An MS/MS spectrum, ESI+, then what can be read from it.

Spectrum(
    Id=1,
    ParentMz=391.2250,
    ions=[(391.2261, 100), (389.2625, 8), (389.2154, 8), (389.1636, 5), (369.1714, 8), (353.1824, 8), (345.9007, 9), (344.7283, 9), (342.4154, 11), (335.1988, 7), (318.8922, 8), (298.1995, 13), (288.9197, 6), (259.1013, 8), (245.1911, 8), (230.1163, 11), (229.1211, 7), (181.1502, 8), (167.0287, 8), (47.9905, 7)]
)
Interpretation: Tentative composition C21H36KO4+. Another ion of the same compound would help confirm this. Observed at 383 s.

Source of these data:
Source: Cyanobacteria
Instrument: maXis
Preparation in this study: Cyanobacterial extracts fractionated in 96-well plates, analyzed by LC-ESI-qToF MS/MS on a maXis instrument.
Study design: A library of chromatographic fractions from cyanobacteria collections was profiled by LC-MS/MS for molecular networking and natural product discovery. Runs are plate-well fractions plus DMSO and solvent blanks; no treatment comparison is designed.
Method: LC-ESI-qToF MS/MS, maXis
Project: Cyanobacteria
